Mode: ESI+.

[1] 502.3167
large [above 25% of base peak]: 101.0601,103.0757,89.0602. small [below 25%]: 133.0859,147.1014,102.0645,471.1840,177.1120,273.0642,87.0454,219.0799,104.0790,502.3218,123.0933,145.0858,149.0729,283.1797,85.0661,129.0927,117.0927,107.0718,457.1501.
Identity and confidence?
Tentative composition C29H44NO6+. This spectrum alone may not be enough to confirm it. Retention time: 3.5 min.
Peak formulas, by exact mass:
- m/z 101.0601 C5H9O2+
- m/z 103.0757 C5H11O2+
- m/z 147.1014 C7H15O3+
- m/z 502.3218 C29H44NO6+ (precursor)
Ranked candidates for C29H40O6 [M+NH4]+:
- 46% CCCc1ccc(C2OC(C(O)CO)C3OC(c4ccc(CCC)cc4)OC(CCC)C3O2)cc1
- 54% none of these

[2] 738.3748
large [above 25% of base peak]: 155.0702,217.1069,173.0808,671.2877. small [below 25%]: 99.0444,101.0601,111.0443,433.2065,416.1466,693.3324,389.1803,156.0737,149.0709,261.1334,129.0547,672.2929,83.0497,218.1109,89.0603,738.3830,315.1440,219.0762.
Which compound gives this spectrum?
By mass alone: 89.0603 C4H9O2+, 83.0497 C5H7O+. Retention time: 5.0 min.

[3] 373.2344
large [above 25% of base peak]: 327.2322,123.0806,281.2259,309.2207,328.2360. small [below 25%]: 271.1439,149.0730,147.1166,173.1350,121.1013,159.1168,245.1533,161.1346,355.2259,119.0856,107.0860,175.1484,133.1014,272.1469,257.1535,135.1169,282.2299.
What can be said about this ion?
Tentative composition C23H33O4+. Retention time: 5.3 min.
Peak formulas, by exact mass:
- m/z 107.0860 C8H11+
- m/z 119.0856 C9H11+
- m/z 121.1013 C9H13+
- m/z 123.0806 C8H11O+
- m/z 133.1014 C10H13+
- m/z 135.1169 C10H15+
- m/z 147.1166 C11H15+
- m/z 159.1168 C12H15+
- m/z 175.1484 C13H19+
- m/z 245.1533 C16H21O2+
- m/z 257.1535 C17H21O2+
- m/z 281.2259 C21H29+ (loss of C2H4O4)
- m/z 309.2207 C22H29O+ (loss of CH2O2 + H2O)
- m/z 327.2322 C22H31O2+ (loss of CH2O2)
- m/z 355.2259 C23H31O3+ (loss of H2O)

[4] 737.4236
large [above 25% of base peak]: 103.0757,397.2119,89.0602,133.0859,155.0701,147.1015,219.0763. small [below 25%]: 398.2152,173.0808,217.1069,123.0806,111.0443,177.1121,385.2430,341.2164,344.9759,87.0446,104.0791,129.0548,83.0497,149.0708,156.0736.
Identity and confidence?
By mass alone: 89.0602 C4H9O2+, 87.0446 C4H7O2+. Possible markers: 89.0602 (polyethylene glycol unit). Retention time: 6.1 min.

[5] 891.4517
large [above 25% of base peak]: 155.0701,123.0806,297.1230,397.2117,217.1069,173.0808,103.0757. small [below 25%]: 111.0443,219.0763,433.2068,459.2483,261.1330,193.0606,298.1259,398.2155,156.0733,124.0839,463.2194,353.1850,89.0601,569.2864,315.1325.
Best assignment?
By mass alone: 89.0601 C4H9O2+. Retention time: 6.5 min.

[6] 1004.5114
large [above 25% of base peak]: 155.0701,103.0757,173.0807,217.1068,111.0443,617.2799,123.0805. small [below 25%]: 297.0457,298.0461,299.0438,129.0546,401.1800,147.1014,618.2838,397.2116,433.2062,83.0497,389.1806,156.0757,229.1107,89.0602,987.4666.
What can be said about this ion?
By mass alone: 89.0602 C4H9O2+, 83.0497 C5H7O+. Retention time: 7.2 min.

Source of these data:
Organism: Homo sapiens
Instrument: Q Exactive
Preparation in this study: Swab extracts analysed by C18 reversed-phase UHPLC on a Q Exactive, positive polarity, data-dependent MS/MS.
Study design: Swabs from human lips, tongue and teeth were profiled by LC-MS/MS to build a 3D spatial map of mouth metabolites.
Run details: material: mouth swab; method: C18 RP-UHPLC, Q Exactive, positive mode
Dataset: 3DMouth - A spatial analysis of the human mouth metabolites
Tags: Human, Swab, Mouth, Teeth
MassIVE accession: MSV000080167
